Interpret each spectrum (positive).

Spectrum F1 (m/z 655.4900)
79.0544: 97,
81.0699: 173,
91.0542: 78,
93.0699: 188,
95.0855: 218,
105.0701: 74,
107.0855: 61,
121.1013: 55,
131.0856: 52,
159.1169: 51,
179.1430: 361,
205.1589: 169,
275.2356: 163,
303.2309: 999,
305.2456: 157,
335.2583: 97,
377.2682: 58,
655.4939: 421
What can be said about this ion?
Small ions: 159.1169 C12H15+, 131.0856 C10H11+, 107.0855 C8H11+, 105.0701 C8H9+, 95.0855 C7H11+, 93.0699 C7H9+, 91.0542 C7H7+, 81.0699 C6H9+, 79.0544 C6H7+. No formula scored well. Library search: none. Observed at 364 s.

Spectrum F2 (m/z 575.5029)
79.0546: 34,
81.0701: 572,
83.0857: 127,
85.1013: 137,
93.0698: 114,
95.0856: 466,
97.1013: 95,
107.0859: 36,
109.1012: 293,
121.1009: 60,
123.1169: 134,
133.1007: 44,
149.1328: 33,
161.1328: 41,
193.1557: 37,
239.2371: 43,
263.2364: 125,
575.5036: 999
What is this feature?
Ranked ion formulas (unconfirmed): C37H67O4+, score 0.85. Under C37H67O4+: fragments: 263.2364 C18H31O+, 239.2371 C16H31O+, 161.1328 C12H17+, 149.1328 C11H17+, 133.1007 C10H13+, 123.1169 C9H15+, 109.1012 C8H13+, 107.0859 C8H11+, 97.1013 C7H13+, 95.0856 C7H11+, 93.0698 C7H9+, 85.1013 C6H13+, 83.0857 C6H11+, 81.0701 C6H9+, 79.0546 C6H7+. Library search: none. Observed at 366 s.

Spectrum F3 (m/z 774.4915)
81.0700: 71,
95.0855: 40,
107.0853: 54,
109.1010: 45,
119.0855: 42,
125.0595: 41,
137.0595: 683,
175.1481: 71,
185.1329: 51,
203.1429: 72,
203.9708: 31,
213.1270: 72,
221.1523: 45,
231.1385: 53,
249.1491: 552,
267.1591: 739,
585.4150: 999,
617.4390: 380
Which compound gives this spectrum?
Small ions: 107.0853 C8H11+, 81.0700 C6H9+. No formula scored well. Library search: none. Observed at 368 s.

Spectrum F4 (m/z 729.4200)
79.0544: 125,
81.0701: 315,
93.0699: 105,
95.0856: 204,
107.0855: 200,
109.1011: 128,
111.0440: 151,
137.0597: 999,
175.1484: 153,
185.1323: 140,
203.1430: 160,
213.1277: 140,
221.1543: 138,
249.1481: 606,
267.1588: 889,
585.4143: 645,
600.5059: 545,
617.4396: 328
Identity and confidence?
Ranked ion formulas (unconfirmed): C41H61O11+, score 0.56; C34H66O14P+, score 0.28; C39H62NaO11+, score 0.14. The first would be C41H60O11 as [M+H]+. Under C41H61O11+: fragment formulas: 585.4143 C36H57O6+, 267.1588 C15H23O4+, 249.1481 C15H21O3+, 221.1543 C14H21O2+, 213.1277 C15H17O+, 203.1430 C14H19O+, 185.1323 C14H17+, 175.1484 C13H19+, 137.0597 C8H9O2+, 111.0440 C6H7O2+, 109.1011 C8H13+, 107.0855 C8H11+, 95.0856 C7H11+, 93.0699 C7H9+, 81.0701 C6H9+, 79.0544 C6H7+. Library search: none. Observed at 369 s.

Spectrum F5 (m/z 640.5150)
79.0544: 192 (C6H7+),
81.0699: 364 (C6H9+),
83.0857: 176 (C6H11+),
91.0542: 100 (C7H7+),
93.0699: 231 (C7H9+),
95.0856: 369 (C7H11+),
105.0703: 151 (C8H9+),
109.1012: 260 (C8H13+),
117.0697: 170 (C9H9+),
119.0855: 198 (C9H11+),
121.1012: 167,
133.1014: 292 (C10H13+),
145.1013: 162 (C11H13+),
275.2006: 242 (C18H27O2+),
313.2735: 999 (C19H37O3+),
349.2365: 207 (C21H33O4+),
507.4065: 307,
547.4326: 223
Identity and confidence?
Best ion formula, uncertain: C37H70NO7+. Confidence 0.76. Observed at 369 s.

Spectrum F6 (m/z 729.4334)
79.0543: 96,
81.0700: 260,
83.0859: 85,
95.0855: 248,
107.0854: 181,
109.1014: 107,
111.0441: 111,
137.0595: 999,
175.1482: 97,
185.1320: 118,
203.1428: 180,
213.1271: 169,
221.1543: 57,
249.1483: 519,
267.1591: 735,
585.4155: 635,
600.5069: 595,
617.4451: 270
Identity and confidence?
Small ions: 111.0441 C6H7O2+, 109.1014 C8H13+, 107.0854 C8H11+, 95.0855 C7H11+, 83.0859 C6H11+, 81.0700 C6H9+, 79.0543 C6H7+. No formula scored well. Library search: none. Observed at 369 s.

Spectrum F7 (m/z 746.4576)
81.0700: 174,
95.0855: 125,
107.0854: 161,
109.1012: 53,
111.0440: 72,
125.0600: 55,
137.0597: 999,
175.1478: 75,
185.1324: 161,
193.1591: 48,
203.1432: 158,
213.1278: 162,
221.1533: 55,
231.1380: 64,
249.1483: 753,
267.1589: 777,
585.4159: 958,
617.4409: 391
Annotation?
Small ions: 125.0600 C7H9O2+, 111.0440 C6H7O2+, 109.1012 C8H13+, 107.0854 C8H11+, 95.0855 C7H11+, 81.0700 C6H9+. No formula scored well. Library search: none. Observed at 369 s.

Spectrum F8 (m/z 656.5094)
81.0701: 91 (C6H9+),
83.0856: 67 (C6H11+),
93.0693: 47 (C7H9+),
95.0855: 84 (C7H11+),
109.1012: 999 (C8H13+),
119.0856: 63 (C9H11+),
137.0598: 201 (C8H9O2+),
155.1064: 67 (C9H15O2+),
173.1174: 232 (C9H17O3+),
209.2438: 37,
277.1795: 179 (C17H25O3+),
295.1902: 46 (C17H27O4+),
313.2726: 86 (C19H37O3+),
366.8857: 37,
383.2432: 630 (C21H35O6+),
467.3724: 699 (C28H51O5+),
589.4462: 140 (C36H61O6+ loss of CH9NO2),
637.4651: 42
Identity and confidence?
Best ion formula, uncertain: C37H70NO8+. Observed at 371 s.

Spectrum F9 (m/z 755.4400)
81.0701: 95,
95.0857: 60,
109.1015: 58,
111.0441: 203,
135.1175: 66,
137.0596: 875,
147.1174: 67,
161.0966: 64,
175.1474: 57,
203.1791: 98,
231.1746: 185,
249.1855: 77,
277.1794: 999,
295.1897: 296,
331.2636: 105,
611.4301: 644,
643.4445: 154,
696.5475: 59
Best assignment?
Small ions: 147.1174 C11H15+, 135.1175 C10H15+, 111.0441 C6H7O2+, 109.1015 C8H13+, 95.0857 C7H11+, 81.0701 C6H9+. No formula scored well. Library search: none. Observed at 376 s.

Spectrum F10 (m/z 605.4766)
79.0546: 61 (C6H7+),
81.0700: 132 (C6H9+),
91.0542: 139 (C7H7+),
93.0700: 182 (C7H9+),
95.0854: 166 (C7H11+),
105.0700: 127 (C8H9+),
107.0852: 126 (C8H11+),
109.1014: 69 (C8H13+),
119.0853: 286 (C9H11+),
131.0855: 181 (C10H11+),
133.1009: 172 (C10H13+),
145.1015: 64 (C11H13+),
147.1167: 78 (C11H15+),
219.1744: 999 (C15H23O+),
275.2003: 288 (C18H27O2+),
313.2726: 464 (C19H37O3+),
349.2368: 65 (C21H33O4+),
587.4653: 415 (C37H63O5+ loss of H2O)
Annotation?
Best ion formula, uncertain: C37H65O6+. Observed at 386 s.

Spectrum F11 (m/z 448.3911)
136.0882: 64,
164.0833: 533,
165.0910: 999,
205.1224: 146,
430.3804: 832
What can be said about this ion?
Losses from the precursor: H2O to 430.3804. Ranked ion formulas (unconfirmed): C27H50N3O2+, score 0.81. The first would be C27H49N3O2 as [M+H]+. Under C27H50N3O2+: peaks explained: 430.3804 C27H48N3O+, 205.1224 C13H17O2+, 165.0910 C10H13O2+. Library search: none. Observed at 388 s.

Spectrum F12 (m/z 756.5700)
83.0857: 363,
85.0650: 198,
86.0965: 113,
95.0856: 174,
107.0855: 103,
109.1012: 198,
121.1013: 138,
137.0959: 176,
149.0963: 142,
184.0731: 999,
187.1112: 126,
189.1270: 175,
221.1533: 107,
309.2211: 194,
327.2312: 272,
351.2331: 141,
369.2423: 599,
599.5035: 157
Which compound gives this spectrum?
Small ions: 149.0963 C10H13O+, 137.0959 C9H13O+, 109.1012 C8H13+, 107.0855 C8H11+, 95.0856 C7H11+, 86.0965 C5H12N+, 85.0650 C5H9O+, 83.0857 C6H11+. Ranked ion formulas (unconfirmed): C46H79NO5P+, score 0.19. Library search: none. Observed at 389 s.

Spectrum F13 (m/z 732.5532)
79.0543: 53 (C6H7+),
81.0701: 240 (C6H9+),
83.0857: 86 (C6H11+),
85.1011: 67 (C6H13+),
93.0699: 59 (C7H9+),
95.0855: 265 (C7H11+),
97.1011: 62 (C7H13+),
109.1014: 143 (C8H13+),
112.9999: 33,
121.1012: 64,
123.1168: 69 (C9H15+),
169.0260: 148 (C4H10O5P+),
184.0735: 53 (C5H15NO4P+),
239.2356: 50,
263.2362: 29,
337.2736: 27,
575.5034: 999 (C37H67O4+),
603.5349: 311 (C39H71O4+)
Which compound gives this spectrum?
C40H79NO8P+; most likely C40H75O8P as [M+NH4]+. No structure assigned. Class: Glycerophospholipids. Confidence 0.98. Observed at 389 s.
Possible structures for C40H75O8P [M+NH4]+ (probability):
  CCCCCC=CCC=CCCCCCCCC(=O)OC(COC(=O)CCCCCCCCCCCCCCC)COP(=O)(O)OCCC 0.30
  CCCCCC=CCC=CCCCCCCCCCC(=O)OC(COC(=O)CCCCCCCCCCCCCCC)COP(=O)(O)OC 0.15
  CCCCCCCCC=CCCCCCCCC(=O)OCC(COP(=O)(O)OC)OC(=O)CCCCCCCC=CCCCCCCCC 0.12
  other 0.43

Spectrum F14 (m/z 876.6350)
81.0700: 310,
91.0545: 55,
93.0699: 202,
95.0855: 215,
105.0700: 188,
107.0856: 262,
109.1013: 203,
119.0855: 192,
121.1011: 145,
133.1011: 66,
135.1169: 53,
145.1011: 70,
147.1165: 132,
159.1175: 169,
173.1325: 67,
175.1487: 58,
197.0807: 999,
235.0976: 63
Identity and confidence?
Small ions: 173.1325 C13H17+, 159.1175 C12H15+, 147.1165 C11H15+, 145.1011 C11H13+, 135.1169 C10H15+, 133.1011 C10H13+, 119.0855 C9H11+, 109.1013 C8H13+, 107.0856 C8H11+, 105.0700 C8H9+, 95.0855 C7H11+, 93.0699 C7H9+, 91.0545 C7H7+, 81.0700 C6H9+. No formula scored well. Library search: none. Observed at 395 s.

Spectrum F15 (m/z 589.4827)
79.0543: 97 (C6H7+),
81.0699: 248 (C6H9+),
91.0543: 65 (C7H7+),
93.0700: 267 (C7H9+),
95.0855: 310 (C7H11+),
97.0649: 56 (C6H9O+),
99.0805: 81 (C6H11O+),
105.0700: 62 (C8H9+),
107.0854: 89 (C8H11+),
121.1010: 168,
133.1016: 82 (C10H13+),
135.1166: 219 (C10H15+),
149.1326: 66 (C11H17+),
159.1154: 63,
161.1327: 53 (C12H17+),
179.1430: 999 (C12H19O+),
277.2158: 433 (C18H29O2+),
589.4827: 596 (precursor)
What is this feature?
Best ion formula, uncertain: C37H65O5+. Observed at 398 s.

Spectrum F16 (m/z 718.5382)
79.0545: 32,
81.0700: 269 (C6H9+),
83.0854: 109 (C6H11+),
85.1017: 34,
95.0854: 286 (C7H11+),
105.0860: 33,
109.1012: 128 (C8H13+),
113.0002: 34,
147.1170: 41 (C11H15+),
169.0261: 197 (C4H10O5P+),
208.7876: 34,
231.1255: 33,
263.2365: 47 (C18H31O+),
293.3474: 33,
313.2734: 80 (C19H37O3+),
326.4051: 44,
575.5031: 999 (C37H67O4+)
Annotation?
Tentatively 1-palmitoyl-2-linoleoyl-glycero-3-phosphoethanol, CCCCCC=CCC=CCCCCCCCC(=O)OC(COC(=O)CCCCCCCCCCCCCCC)COP(=O)(O)OCC or a related isomer (C39H73O8P, [M+NH4]+). Class: Glycerophospholipids. Confidence 0.65. Observed at 401 s.
Possible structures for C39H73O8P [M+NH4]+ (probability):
  1-palmitoyl-2-linoleoyl-glycero-3-phosphoethanol, CCCCCC=CCC=CCCCCCCCC(=O)OC(COC(=O)CCCCCCCCCCCCCCC)COP(=O)(O)OCC 0.65
  CCCCCC=CCC=CCCCCCCCC(=O)OCC(COP(=O)(O)OCC)OC(=O)CCCCCCCCCCCCCCC 0.10
  CCCCCCCC=CCCCCCCCC(=O)OCC(COP(=O)(O)OCC)OC(=O)CCCCCCCC=CCCCCCCC 0.03
  other 0.22

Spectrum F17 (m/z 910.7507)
79.0543: 467 (C6H7+),
81.0701: 999 (C6H9+),
91.0543: 378 (C7H7+),
93.0700: 672 (C7H9+),
95.0856: 805 (C7H11+),
105.0698: 249 (C8H9+),
107.0855: 498 (C8H11+),
109.1012: 430 (C8H13+),
119.0856: 379 (C9H11+),
121.1012: 341,
133.1012: 401 (C10H13+),
135.1166: 380 (C10H15+),
145.1009: 256 (C11H13+),
147.1169: 326 (C11H15+),
149.1324: 321 (C11H17+),
595.4738: 386 (C39H63O4+),
597.4866: 527 (C39H65O4+),
875.7110: 390 (C57H95O6+ loss of H2O + NH3)
Identity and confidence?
C57H100NO7+; most likely C57H96O7 as [M+NH4]+. No structure assigned. Confidence 0.89. Observed at 408 s.

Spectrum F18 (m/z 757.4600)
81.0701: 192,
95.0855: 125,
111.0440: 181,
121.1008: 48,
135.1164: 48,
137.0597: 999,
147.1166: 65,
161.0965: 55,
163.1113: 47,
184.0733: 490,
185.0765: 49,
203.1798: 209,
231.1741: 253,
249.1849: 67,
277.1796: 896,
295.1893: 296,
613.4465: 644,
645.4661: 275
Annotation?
Small ions: 147.1166 C11H15+, 111.0440 C6H7O2+, 95.0855 C7H11+, 81.0701 C6H9+. No formula scored well. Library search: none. Observed at 410 s.

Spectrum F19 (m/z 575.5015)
79.0544: 135 (C6H7+),
81.0701: 552 (C6H9+),
83.0855: 215 (C6H11+),
85.1013: 187 (C6H13+),
91.0543: 53 (C7H7+),
93.0699: 70 (C7H9+),
95.0855: 759 (C7H11+),
97.1012: 68 (C7H13+),
105.0701: 49 (C8H9+),
107.0858: 57 (C8H11+),
109.1013: 298 (C8H13+),
121.1010: 58,
123.1168: 170 (C9H15+),
133.1012: 56 (C10H13+),
137.1319: 52 (C10H17+),
175.1479: 41 (C13H19+),
263.2364: 54 (C18H31O+),
575.5029: 999 (precursor)
Which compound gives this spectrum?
C37H67O4+; most likely C37H68O5 as [M+H-H2O]+. No structure assigned. This scan alone may not settle the call. Confidence 0.81. Observed at 411 s.

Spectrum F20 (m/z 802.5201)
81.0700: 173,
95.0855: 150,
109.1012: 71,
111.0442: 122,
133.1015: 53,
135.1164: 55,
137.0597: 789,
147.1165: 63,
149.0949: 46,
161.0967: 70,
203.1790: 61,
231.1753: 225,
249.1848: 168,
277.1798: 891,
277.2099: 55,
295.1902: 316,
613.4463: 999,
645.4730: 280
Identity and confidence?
Small ions: 147.1165 C11H15+, 135.1164 C10H15+, 133.1015 C10H13+, 111.0442 C6H7O2+, 109.1012 C8H13+, 95.0855 C7H11+, 81.0700 C6H9+. No formula scored well. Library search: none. Observed at 411 s.

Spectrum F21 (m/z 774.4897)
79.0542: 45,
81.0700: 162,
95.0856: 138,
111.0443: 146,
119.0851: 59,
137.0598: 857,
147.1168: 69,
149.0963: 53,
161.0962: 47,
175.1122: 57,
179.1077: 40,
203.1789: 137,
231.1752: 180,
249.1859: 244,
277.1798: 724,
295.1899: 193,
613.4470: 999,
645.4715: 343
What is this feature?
Small ions: 149.0963 C10H13O+, 147.1168 C11H15+, 119.0851 C9H11+, 111.0443 C6H7O2+, 95.0856 C7H11+, 81.0700 C6H9+. No formula scored well. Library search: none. Observed at 414 s.

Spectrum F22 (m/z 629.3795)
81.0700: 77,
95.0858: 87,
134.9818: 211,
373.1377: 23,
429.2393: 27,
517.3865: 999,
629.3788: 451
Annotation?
Small ions: 95.0858 C7H11+, 81.0700 C6H9+. Ranked ion formulas (unconfirmed): C31H59NaO9P+, score 0.34. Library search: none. Observed at 418 s.

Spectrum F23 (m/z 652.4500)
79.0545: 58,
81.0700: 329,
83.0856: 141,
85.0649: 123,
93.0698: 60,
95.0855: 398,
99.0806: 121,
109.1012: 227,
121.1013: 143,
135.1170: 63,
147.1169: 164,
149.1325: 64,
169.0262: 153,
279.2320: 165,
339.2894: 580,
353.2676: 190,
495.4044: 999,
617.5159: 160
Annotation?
Small ions: 149.1325 C11H17+, 147.1169 C11H15+, 135.1170 C10H15+, 109.1012 C8H13+, 99.0806 C6H11O+, 95.0855 C7H11+, 93.0698 C7H9+, 85.0649 C5H9O+, 83.0856 C6H11+, 81.0700 C6H9+, 79.0545 C6H7+. No formula scored well. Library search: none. Observed at 419 s.

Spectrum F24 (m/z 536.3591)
151.0754: 999 (C9H11O2+),
165.0914: 72 (C10H13O2+),
177.0910: 315 (C11H13O2+),
191.1066: 275 (C12H15O2+),
201.1275: 21,
205.1221: 233 (C13H17O2+),
219.1375: 56 (C14H19O2+),
415.3565: 278 (C28H47O2+)
Best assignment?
Best ion formula, uncertain: C30H50NO7+. Confidence 0.66. Observed at 424 s.

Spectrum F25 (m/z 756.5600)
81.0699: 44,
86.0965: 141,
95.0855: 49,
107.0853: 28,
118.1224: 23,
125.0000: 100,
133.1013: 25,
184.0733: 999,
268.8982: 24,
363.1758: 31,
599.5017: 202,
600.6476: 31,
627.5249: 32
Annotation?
Ranked ion formulas (unconfirmed): C40H79NNaO10+, score 0.64. The first would be C40H79NO10 as [M+Na]+. Under C40H79NNaO10+: fragments: 95.0855 C7H11+, 86.0965 C5H12N+, 81.0699 C6H9+. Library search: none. Observed at 428 s.

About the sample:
Organism: Cucumis melo
Instrument: Q Exactive
Preparation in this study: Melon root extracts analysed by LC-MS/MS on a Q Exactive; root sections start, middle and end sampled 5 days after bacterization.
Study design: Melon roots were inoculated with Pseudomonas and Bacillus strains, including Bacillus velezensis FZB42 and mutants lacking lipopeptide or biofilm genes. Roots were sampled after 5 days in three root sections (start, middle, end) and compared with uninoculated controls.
Treatment: Bacillus velezensis FZB42
Material: root, start section
Time: 5 days
Project: bacterized roots
